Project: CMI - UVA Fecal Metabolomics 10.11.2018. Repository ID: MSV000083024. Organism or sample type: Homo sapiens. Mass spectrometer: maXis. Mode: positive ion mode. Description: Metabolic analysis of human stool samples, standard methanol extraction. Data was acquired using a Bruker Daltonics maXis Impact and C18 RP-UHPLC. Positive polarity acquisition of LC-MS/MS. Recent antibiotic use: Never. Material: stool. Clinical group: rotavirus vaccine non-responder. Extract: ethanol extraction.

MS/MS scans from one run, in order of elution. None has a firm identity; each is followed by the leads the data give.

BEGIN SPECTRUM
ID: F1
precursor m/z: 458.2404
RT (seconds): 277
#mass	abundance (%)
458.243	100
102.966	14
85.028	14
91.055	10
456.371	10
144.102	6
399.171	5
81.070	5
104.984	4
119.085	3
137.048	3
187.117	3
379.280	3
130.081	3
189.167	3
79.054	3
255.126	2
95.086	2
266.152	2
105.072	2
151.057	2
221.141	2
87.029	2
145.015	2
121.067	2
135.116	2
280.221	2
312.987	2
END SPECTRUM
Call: Small ions: 119.085 C9H11+, 95.086 C7H11+, 91.055 C7H7+, 85.028 C4H5O2+, 81.070 C6H9+, 79.054 C6H7+. Often a marker: 91.055 (benzyl or tropylium); isomers are possible. Formula: undetermined. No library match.

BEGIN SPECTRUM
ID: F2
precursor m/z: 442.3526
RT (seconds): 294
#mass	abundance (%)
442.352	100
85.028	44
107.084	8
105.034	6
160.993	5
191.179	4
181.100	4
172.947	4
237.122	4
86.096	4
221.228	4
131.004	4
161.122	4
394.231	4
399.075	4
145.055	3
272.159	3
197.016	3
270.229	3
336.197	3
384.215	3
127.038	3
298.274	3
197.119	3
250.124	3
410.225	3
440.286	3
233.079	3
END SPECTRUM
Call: Small ions: 85.028 C4H5O2+. Formula: undetermined. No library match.

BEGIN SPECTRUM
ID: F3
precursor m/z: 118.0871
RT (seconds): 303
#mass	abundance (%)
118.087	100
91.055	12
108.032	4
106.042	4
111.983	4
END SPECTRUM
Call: Best ion formula, uncertain: C5H12NO2+.

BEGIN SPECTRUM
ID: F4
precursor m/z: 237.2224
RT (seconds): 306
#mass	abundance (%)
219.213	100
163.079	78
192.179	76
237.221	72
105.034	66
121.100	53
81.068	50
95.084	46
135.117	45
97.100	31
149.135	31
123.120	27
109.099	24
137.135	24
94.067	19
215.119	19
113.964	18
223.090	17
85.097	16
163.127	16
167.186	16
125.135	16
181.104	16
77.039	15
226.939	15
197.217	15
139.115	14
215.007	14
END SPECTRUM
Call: The ion is C16H29O+. Some main peaks are unassigned, so the spectrum may be mixed.

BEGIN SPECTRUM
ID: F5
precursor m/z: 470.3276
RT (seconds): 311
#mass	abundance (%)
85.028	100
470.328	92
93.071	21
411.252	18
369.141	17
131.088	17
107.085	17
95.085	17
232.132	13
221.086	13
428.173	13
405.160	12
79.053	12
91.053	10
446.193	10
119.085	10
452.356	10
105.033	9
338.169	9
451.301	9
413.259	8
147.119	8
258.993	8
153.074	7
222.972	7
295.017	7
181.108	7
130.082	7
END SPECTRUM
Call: A weak lead: CAR 22:7, C29H44NO4, [M]+.

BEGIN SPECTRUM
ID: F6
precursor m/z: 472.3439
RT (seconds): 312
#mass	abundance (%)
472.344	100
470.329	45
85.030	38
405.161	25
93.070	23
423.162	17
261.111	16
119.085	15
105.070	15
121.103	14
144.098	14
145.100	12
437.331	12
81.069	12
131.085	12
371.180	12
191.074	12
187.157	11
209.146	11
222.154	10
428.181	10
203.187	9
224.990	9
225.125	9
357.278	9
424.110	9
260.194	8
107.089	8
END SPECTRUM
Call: Best ion formula, uncertain: C29H46NO4+.

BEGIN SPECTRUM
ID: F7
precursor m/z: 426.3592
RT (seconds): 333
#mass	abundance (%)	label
426.360	100	C25H48NO4+ (precursor)
85.028	61	C4H5O2+
133.085	9
367.289	7
424.275	5
81.070	3	C6H9+
89.059	3
424.782	3
265.253	2	C18H33O+
END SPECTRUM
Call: The ion is C25H48NO4+. A better scan would help confirm this.

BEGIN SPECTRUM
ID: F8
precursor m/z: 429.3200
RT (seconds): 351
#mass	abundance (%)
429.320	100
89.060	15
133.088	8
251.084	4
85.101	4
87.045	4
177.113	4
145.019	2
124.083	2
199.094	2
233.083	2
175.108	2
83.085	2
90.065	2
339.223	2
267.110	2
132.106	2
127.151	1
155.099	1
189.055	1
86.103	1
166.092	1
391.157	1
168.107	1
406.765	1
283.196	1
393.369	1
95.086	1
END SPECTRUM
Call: Small ions: 133.088 C6H13O3+, 95.086 C7H11+, 89.060 C4H9O2+, 87.045 C4H7O2+, 85.101 C6H13+, 83.085 C6H11+. Often a marker: 133.088 (polyethylene glycol unit), 89.060 (polyethylene glycol unit); isomers are possible. Formula: undetermined. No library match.

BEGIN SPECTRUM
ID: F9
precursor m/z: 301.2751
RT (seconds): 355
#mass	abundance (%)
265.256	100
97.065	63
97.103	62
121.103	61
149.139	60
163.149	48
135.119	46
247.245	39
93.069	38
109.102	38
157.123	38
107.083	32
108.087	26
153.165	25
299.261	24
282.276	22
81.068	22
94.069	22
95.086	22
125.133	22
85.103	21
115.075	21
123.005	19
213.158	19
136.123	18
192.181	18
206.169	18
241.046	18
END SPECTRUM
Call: The ion is C18H37O3+.

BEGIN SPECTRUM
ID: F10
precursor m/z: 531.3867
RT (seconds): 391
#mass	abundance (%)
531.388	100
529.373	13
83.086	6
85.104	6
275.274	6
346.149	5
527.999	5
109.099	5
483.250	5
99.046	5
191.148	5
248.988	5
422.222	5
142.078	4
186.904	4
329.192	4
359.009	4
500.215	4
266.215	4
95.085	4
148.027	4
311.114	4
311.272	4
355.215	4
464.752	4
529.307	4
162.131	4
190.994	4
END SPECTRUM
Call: Small ions: 95.085 C7H11+, 83.086 C6H11+. Formula: undetermined. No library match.

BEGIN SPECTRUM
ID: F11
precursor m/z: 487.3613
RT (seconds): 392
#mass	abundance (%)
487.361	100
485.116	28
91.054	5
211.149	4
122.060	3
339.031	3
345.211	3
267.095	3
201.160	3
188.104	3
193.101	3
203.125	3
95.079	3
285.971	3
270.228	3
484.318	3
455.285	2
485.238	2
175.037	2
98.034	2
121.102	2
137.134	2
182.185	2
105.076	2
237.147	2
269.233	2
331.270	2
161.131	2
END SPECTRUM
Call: Small ions: 137.134 C10H17+, 121.102 C9H13+, 91.054 C7H7+. Often a marker: 91.054 (benzyl or tropylium); isomers are possible. Formula: undetermined. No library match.

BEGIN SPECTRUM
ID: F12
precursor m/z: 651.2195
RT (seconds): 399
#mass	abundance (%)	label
337.107	100	C18H18NaO5+
648.475	44
647.479	26
365.139	12
649.464	10
177.118	10
233.199	9
298.252	9
256.166	7
338.110	7
326.307	6
175.140	6
636.442	6
87.028	6
120.048	6
124.051	6
357.197	6
631.394	6
223.138	6
254.157	6
109.105	6
227.132	6
447.300	6
511.308	6
612.360	6
237.229	6
192.101	5
137.111	5
END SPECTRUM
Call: Best ion formula, uncertain: C36H36NaO10+. A better scan would help confirm this.

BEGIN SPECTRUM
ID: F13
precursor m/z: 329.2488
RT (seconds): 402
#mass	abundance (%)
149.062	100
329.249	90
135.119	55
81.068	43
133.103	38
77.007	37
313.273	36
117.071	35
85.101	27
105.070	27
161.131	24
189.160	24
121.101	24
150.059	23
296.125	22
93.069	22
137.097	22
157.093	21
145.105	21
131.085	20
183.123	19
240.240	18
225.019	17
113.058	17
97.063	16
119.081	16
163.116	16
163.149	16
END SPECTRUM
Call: The ion is C22H33O2+. Some main peaks are unassigned, so the spectrum may be mixed.

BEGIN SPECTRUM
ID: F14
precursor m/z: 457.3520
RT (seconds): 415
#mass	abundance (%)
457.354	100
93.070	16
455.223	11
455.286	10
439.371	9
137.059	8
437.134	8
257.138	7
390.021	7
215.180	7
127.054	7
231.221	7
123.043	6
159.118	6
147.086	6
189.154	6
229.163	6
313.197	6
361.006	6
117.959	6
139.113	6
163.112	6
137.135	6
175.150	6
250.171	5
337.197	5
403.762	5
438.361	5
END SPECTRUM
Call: Small ions: 159.118 C12H15+, 139.113 C9H15O+, 93.070 C7H9+. Formula: undetermined. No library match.

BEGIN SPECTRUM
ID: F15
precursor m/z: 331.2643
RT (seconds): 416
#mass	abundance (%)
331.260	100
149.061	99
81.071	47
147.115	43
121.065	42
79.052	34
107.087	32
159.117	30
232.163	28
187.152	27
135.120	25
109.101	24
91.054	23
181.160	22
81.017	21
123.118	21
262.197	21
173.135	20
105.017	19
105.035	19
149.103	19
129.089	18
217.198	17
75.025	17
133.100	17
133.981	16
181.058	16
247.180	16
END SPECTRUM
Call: Small ions: 159.117 C12H15+, 123.118 C9H15+, 91.054 C7H7+, 81.071 C6H9+. Often a marker: 91.054 (benzyl or tropylium); isomers are possible. Formula: undetermined. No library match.

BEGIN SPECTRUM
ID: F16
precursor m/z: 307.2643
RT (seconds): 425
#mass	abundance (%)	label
95.086	100	C7H11+
307.267	74	C20H35O2+ (precursor)
81.069	65
123.118	50	C9H15+
109.102	46	C8H13+
93.068	27
97.102	25	C7H13+
137.130	24
165.161	23
83.085	20	C6H11+
173.137	20
107.088	18
151.146	17
195.137	17
209.157	15
121.101	15	C9H13+
147.119	12
167.113	12
271.242	11
223.174	11
121.066	11	C8H9O+
163.114	11	C11H15O+
187.149	10
111.116	10
181.124	9	C11H17O2+
179.182	9
191.143	9	C13H19O+
151.112	8	C10H15O+
END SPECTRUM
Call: The ion is C20H35O2+. A better scan would help confirm this.

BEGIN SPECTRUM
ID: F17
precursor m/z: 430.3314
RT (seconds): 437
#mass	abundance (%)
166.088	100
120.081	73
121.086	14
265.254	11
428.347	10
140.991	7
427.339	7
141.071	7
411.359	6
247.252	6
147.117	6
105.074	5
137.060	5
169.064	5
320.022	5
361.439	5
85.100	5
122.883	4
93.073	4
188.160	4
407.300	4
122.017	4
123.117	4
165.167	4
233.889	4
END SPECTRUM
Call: The ion is C27H44NO3+. Some main peaks are unassigned, so the spectrum may be mixed.

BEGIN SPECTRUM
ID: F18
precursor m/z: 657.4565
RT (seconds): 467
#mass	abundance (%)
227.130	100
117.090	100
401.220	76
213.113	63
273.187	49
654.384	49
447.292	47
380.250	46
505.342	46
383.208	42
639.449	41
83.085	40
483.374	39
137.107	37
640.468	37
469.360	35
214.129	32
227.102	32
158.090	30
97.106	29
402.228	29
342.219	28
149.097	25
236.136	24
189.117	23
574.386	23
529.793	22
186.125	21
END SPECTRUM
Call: Best ion formula, uncertain: C36H65O10+. A better scan would help confirm this.

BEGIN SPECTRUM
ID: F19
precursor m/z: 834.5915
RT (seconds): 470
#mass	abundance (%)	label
264.271	100	C18H34N+
492.481	34	C32H62NO2+
236.239	24	C16H30N+
282.280	20	C18H36NO+
493.487	20
265.275	18
817.589	17
474.466	13
816.584	13	C44H82NO12+ loss of H2O
817.633	12
221.155	10	C14H21O2+
781.134	10
253.275	10
287.210	10
342.191	10
245.938	9	C2NO13+
252.265	9
237.244	9
321.174	9
154.134	8
367.335	8
456.284	8	C20H42NO10+
471.251	8
575.438	8
296.137	8	C11H22NO8+
149.130	7
208.209	7
464.863	7
END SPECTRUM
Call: Probably Hex2Cer 32:1;O2, C44H83NO13, as [M+H]+. A better scan would help confirm this.
